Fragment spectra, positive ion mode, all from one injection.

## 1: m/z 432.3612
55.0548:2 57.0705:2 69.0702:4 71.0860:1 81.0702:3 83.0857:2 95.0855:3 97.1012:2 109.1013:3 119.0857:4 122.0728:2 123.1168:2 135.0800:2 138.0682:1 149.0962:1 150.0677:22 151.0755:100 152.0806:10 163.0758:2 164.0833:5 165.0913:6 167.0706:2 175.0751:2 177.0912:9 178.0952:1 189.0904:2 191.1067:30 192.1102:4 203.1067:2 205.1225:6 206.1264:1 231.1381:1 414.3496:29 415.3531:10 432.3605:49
Losses from the precursor: H2O to 414.3496. Tentative formulas, best first: C26H46N3O2+ (86% of fragment height). tR 350 s.

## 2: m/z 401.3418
57.0704:6[C4H9+] 69.0703:8[C5H9+] 71.0859:6[C5H11+] 81.0701:10[C6H9+] 83.0858:8[C6H11+] 91.0543:5[C7H7+] 93.0698:5[C7H9+] 95.0856:20[C7H11+] 97.0649:7[C6H9O+] 97.1013:7[C7H13+] 105.0700:9[C8H9+] 107.0856:6[C8H11+] 109.1012:21[C8H13+] 119.0857:6[C9H11+] 121.1013:10[C9H13+] 123.1168:4[C9H15+] 131.0857:7[C10H11+] 133.1013:21[C10H13+] 135.1168:8[C10H15+] 145.1014:5[C11H13+] 147.1168:5[C11H15+] 149.0963:7[C10H13O+] 157.1014:19[C12H13+] 159.1170:8[C12H15+] 163.1119:7[C11H15O+] 199.1481:5[C15H19+] 211.1485:6[C16H19+] 225.1639:5 253.1953:5 275.2366:6[C19H31O+] 289.2525:6[C20H33O+] 365.3206:23[C27H41+ loss of 2 H2O] 366.3243:7 383.3313:100[C27H43O+ loss of H2O] 384.3345:33 401.3416:22[C27H45O2+ (precursor)]
Likely formula C27H44O2 ([M+H]+, ion C27H45O2+). Class: Steroids and steroid derivatives. tR 350 s.
Possible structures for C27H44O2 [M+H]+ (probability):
- CC(C)CCCC(C)C1CCC2=C3C(=O)CC4CC(O)CCC4(C)C3CCC21C 0.08
- cholesta-5,7-dien-3beta,25-diol, CC(CCCC(C)(C)O)C1CCC2C3=CC=C4CC(O)CCC4(C)C3CCC21C 0.06
- Colestolone, CC(C)CCCC(C)C1CC(=O)C2=C3CCC4CC(O)CCC4(C)C3CCC21C 0.05
- alfacalcidol, C=C1C(=CC=C2CCCC3(C)C2CCC3C(C)CCCC(C)C)CC(O)CC1O 0.04
- Cholesta-5,7-diene-1,3-diol, CC(C)CCCC(C)C1CCC2C3=CC=C4CC(O)CC(O)C4(C)C3CCC21C 0.03
- something else 0.74

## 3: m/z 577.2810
59.0498:16[C3H7O+] 69.0703:3[C5H9+] 73.0286:2[C3H5O2+] 81.0701:3[C6H9+] 87.0441:18[C4H7O2+] 89.0596:7 95.0857:3[C7H11+] 119.0868:3 216.0050:2 342.0613:3 504.2488:3 577.2807:100[C35H37N4O4+ (precursor)]
Best ion formula, uncertain: C35H37N4O4+. tR 350 s.
Possible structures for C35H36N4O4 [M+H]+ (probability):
- C=CC1=C(C)C2=NC1=CC1=NC(=CC3=NC(=CC4=NC(=C2)C(C)=C4C)C(C)=C3CCC(=O)OC)C(CCC(=O)OC)=C1C (in silico) 0.13
- something else 0.87

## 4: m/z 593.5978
73.0286:1 180.1027:1 213.1239:1 309.3264:29[C20H41N2+] 310.3096:100[C20H40NO+] 311.3129:18 327.3373:25[C20H43N2O+] 328.3386:1 593.5951:4[C38H77N2O2+ (precursor)]
Likely CCCCCCCCCCCCCCCCCC(=O)NCCNC(=O)CCCCCCCCCCCCCCCCC or a close isomer (C38H76N2O2, [M+H]+). Class: Fatty Acyls. tR 351 s.
Possible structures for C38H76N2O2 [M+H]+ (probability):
- CCCCCCCCCCCCCCCCCC(=O)NCCNC(=O)CCCCCCCCCCCCCCCCC 0.75
- something else 0.25

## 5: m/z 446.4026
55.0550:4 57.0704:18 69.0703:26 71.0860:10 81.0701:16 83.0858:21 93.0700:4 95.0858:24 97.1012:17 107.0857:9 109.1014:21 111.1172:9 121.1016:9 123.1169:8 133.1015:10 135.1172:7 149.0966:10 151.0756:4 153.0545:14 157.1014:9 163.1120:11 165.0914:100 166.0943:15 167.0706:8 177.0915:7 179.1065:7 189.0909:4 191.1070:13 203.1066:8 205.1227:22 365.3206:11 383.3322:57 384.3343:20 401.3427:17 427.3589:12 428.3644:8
By mass alone: 157.1014 C12H13+, 149.0966 C10H13O+, 135.1172 C10H15+, 133.1015 C10H13+, 123.1169 C9H15+, 121.1016 C9H13+, 111.1172 C8H15+, 109.1014 C8H13+, 107.0857 C8H11+, 97.1012 C7H13+, 95.0858 C7H11+, 83.0858 C6H11+, 81.0701 C6H9+, 71.0860 C5H11+, 69.0703 C5H9+, 57.0704 C4H9+. tR 351 s.

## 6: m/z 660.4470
57.0705:5[C4H9+] 59.0497:8[C3H7O+] 64.0218:4 74.0292:4 85.1013:5[C6H13+] 89.0601:8 109.1015:20[C8H13+] 123.1169:15[C9H15+] 131.0858:6[C10H11+] 133.1014:35[C10H13+] 135.1174:5[C10H15+] 152.9520:4 173.1328:31[C13H17+] 180.8378:5 187.1118:19[C13H15O+] 211.1482:4[C16H19+] 255.2115:10[C19H27+] 271.2056:5[C19H27O+] 299.2004:17[C20H27O2+] 301.2159:100[C20H29O2+] 302.2200:23 315.1952:47[C20H27O3+] 316.1992:7 317.2107:7[C20H29O3+] 357.2025:5
[M+NH4]+ of C38H58O8; a weak lead is C=C(C)C1CCC2(COC(=O)CCC(=O)O)CCC3(C)C(CCC4C5(C)CCC(OC(=O)CCC(=O)O)C(C)(C)C5CCC43C)C12 or something close to it. tR 351 s.
Possible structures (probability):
- C=C(C)C1CCC2(COC(=O)CCC(=O)O)CCC3(C)C(CCC4C5(C)CCC(OC(=O)CCC(=O)O)C(C)(C)C5CCC43C)C12 as [M+NH4]+ 0.23
- Lansioside a, C=C(C)C1CC=C(C)C(CCC2C(=C)CCC3C(C)(C)C(OC4OC(CO)C(O)C(O)C4NC(C)=O)CCC23C)C1(C)CCC(=O)O as [M+H]+ 0.09
- something else 0.68

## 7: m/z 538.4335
57.0705:4 71.0861:4[C5H11+] 73.0287:15[C3H5O2+] 85.1015:3 89.0600:24 91.0575:2 133.0860:12 156.0968:2 167.0561:3 281.2946:33 282.2783:100[C18H36NO+] 283.1749:10[C12H27O7+] 283.2816:27 284.2839:3 299.0603:2 299.3057:20 300.0634:3 300.3090:8 301.0584:4 310.3083:2
Best ion formula, uncertain: C28H60NO8+. tR 353 s.

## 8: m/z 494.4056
57.0705:12[C4H9+] 69.0703:6[C5H9+] 71.0859:32[C5H11+] 73.0287:58[C3H5O2+] 81.0702:7[C6H9+] 83.0856:5[C6H11+] 85.1015:22[C6H13+] 89.0598:100 95.0857:12[C7H11+] 97.1016:6[C7H13+] 98.9840:7 107.0853:7[C8H11+] 109.1010:9[C8H13+] 133.0862:66 137.0597:7[C8H9O2+] 155.0101:9 177.0908:7[C11H13O2+] 177.1115:8 179.7892:6 239.1486:41[C10H23O6+] 316.9068:6 377.9201:6 449.3860:12[C25H53O6+ loss of CH3NO]
Likely formula C26H52O7 ([M+NH4]+, ion C26H56NO7+). Class: Carboxylic acids and derivatives. tR 353 s.
Possible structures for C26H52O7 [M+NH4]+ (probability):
- CCCCCCCCCCCCCCCOCCOCCOCCOCCOCCOC=O (in silico) 0.09
- CCCCCCCCCCCCCCCC(=O)OCCOCCOCCOCCOCCO 0.05
- something else 0.86

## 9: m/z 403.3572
54.0573:2 57.0703:4[C4H9+] 69.0703:3 71.0859:3 77.9625:3 81.0701:4[C6H9+] 83.0860:3 93.0695:3 95.0855:10[C7H11+] 97.1012:3 107.0857:5[C8H11+] 109.1013:13[C8H13+] 121.1011:4[C9H13+] 123.1175:3 129.0184:5 135.1164:9[C10H15+] 147.1173:10[C11H15+] 159.1168:9[C12H15+] 161.1327:6[C12H17+] 163.1112:4 165.1030:3 175.1485:3 185.0807:3 199.1479:2 289.2526:4 367.3378:17[C27H43+ loss of 2 H2O] 368.3373:3 384.3322:4 385.3465:100[C27H45O+ loss of H2O] 386.3498:39 403.3513:4
Best ion formula, uncertain: C27H47O2+. tR 355 s.
Possible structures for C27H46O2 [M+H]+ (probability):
- 7alpha-Hydroxycholesterol, CC(C)CCCC(C)C1CCC2C3C(O)C=C4CC(O)CCC4(C)C3CCC12C 0.27
- CC(C)CCCC(C)C1CCC2(O)C3CC=C4CC(O)CCC4(C)C3CCC12C 0.13
- 5Alpha-Cholestan-3Beta-Ol-6-One, CC(C)CCCC(C)C1CCC2C3CC(=O)C4CC(O)CCC4(C)C3CCC12C 0.08
- CCCCCCCCC1CCC2C3CC(=O)C4CC(O)CCC4(C)C3CCC12C 0.05
- 5a-hydroxy-6-ketocholestane, CC(C)CCCC(C)C1CCC2C3CC(=O)C4(O)CCCCC4(C)C3CCC12C 0.03
- something else 0.44

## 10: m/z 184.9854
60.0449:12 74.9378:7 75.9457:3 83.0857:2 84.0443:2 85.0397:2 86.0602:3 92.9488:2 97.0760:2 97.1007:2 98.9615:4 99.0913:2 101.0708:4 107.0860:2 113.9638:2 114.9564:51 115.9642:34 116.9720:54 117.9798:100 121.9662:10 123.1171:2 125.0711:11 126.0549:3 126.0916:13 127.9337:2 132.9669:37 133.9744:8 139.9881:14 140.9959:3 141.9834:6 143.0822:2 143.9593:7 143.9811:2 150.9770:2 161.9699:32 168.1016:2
Reads as inorganic or metal-containing ion. tR 355 s.

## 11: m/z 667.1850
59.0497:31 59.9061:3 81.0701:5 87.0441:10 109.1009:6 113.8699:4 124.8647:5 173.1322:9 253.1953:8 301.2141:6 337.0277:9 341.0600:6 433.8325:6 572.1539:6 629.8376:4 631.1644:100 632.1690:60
Losses from the precursor: 2 H2O to 631.1644. By mass alone: 173.1322 C13H17+, 109.1009 C8H13+, 87.0441 C4H7O2+, 81.0701 C6H9+, 59.0497 C3H7O+. Tentative formulas, best first: C28H36NaO17+ (82% of fragment height). tR 356 s.

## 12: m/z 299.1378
87.0442:1[C4H7O2+] 89.0600:2 133.0857:2 145.1011:1[C11H13+] 197.1072:1[C13H13N2+] 197.1322:1[C15H17+] 198.1148:1[C13H14N2+•] 211.1230:2[C14H15N2+ loss of C3H4O3] 212.1303:3[C14H16N2+•] 225.1017:3[C14H13N2O+ loss of C3H6O2] 226.1094:2[C14H14N2O+•] 239.1178:3[C15H15N2O+ loss of C2H4O2] 240.1261:4[C15H16N2O+•] 241.1290:1 253.1948:2 254.1171:1[C16H16NO2+ loss of CH3NO] 255.1483:1[C16H19N2O+ loss of CO2] 256.1198:1 257.1283:3[C15H17N2O2+ loss of C2H2O] 271.1439:12[C16H19N2O2+ loss of CO] 272.1462:3 281.1291:1[C17H17N2O2+ loss of H2O] 282.1127:1[C17H16NO3+ loss of NH3] 283.1755:1 284.1156:3[C16H16N2O3+•] 285.1189:1 299.1385:100[C17H19N2O3+ (precursor)]
Likely formula C17H18N2O3 ([M+H]+, ion C17H19N2O3+). This scan alone may not settle the call. tR 357 s.

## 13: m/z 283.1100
54.0684:2 57.0705:4 73.0287:3 83.8748:2 89.0600:19 119.1466:2 133.0864:9 139.1011:3 174.9802:3 189.0681:3 212.0939:3 213.1024:14[C13H13N2O+ loss of C3H2O2] 225.0789:38[C14H11NO2+•] 226.0737:21[C13H10N2O2+•] 227.0809:10 227.1189:3 229.0974:4[C13H13N2O2+ loss of C3H2O] 239.1497:10 240.0901:6 241.0972:100[C14H13N2O2+ loss of C2H2O] 242.1042:50[C14H14N2O2+•] 242.2846:5 255.1124:17[C15H15N2O2+ loss of CO] 256.1205:16 283.1064:47[C16H15N2O3+ (precursor)]
Likely formula C16H14N2O3 ([M+H]+, ion C16H15N2O3+). tR 357 s.

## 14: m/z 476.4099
57.0704:9[C4H9+] 69.0703:8[C5H9+] 81.0700:10[C6H9+] 83.0857:10[C6H11+] 95.0855:11[C7H11+] 105.0698:4[C8H9+] 107.0855:7[C8H11+] 109.0648:4[C7H9O+] 109.1011:8[C8H13+] 111.0806:15[C7H11O+] 121.1013:8[C9H13+] 133.1008:4[C10H13+] 135.1170:7[C10H15+] 145.1010:4 149.0961:4 165.0912:4[C10H13O2+] 175.1485:4[C13H19+] 235.0521:8 285.2578:19[C21H33+] 286.2610:4 289.2523:8[C20H33O+] 291.1145:11 319.2633:18[C21H35O2+] 331.2996:19[C23H39O+] 347.1777:29 348.1813:7 371.3312:12[C26H43O+] 377.3194:9[C28H41+ loss of C2H13NO3] 395.3306:42[C28H43O+ loss of C2H11NO2] 396.3349:13 403.2396:11 413.3415:100[C28H45O2+ loss of C2H9NO] 414.3453:32 431.3521:94[C28H47O3+ loss of C2H7N] 432.3549:29 459.2996:4
Best ion formula, uncertain: C30H54NO3+. tR 359 s.

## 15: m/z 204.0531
121.0162:11[C4H6KN2+ loss of C4H5NO] 121.0760:1 139.0267:14[C4H8KN2O+ loss of C4H3N] 162.0428:100[C6H9KN3+ loss of C2H2O] 162.1031:3 163.0473:6 163.0865:2 163.0982:5 164.0388:1 164.0822:1
Best ion formula, uncertain: C8H11KN3O+. This ion alone may not settle the call. tR 359 s.

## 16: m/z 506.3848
57.0704:9[C4H9+] 69.0704:7[C5H9+] 71.0860:5[C5H11+] 81.0701:7[C6H9+] 83.0857:9[C6H11+] 89.0593:5 95.0857:20[C7H11+] 97.1014:6[C7H13+] 107.0854:5[C8H11+] 109.1012:8[C8H13+] 121.1015:4[C9H13+] 123.1167:7[C9H15+] 130.0262:4 149.1323:6[C11H17+] 151.0755:15[C9H11O2+] 165.0915:7[C10H13O2+] 167.0704:100[C9H11O3+] 177.0918:6[C11H13O2+] 189.0918:7[C12H13O2+] 191.1068:8[C12H15O2+] 193.0856:7[C11H13O3+] 203.1069:4[C13H15O2+] 207.1016:6[C12H15O3+] 214.9325:4 215.1074:6[C14H15O2+] 217.1225:5[C14H17O2+] 221.1188:5[C13H17O3+] 242.2712:4 415.3221:24[C27H43O3+ loss of C3H9NO2] 425.3032:9[C28H41O3+ loss of C2H11NO2] 443.3157:66[C28H43O4+ loss of C2H9NO] 444.3201:21 461.3267:7[C28H45O5+ loss of C2H7N]
Best ion formula, uncertain: C30H52NO5+. tR 360 s.

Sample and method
Sample origin: Rattus norvegicus
Mass spectrometer: Q Exactive
Run details: material: feces
Title: ONR RatStudy
MassIVE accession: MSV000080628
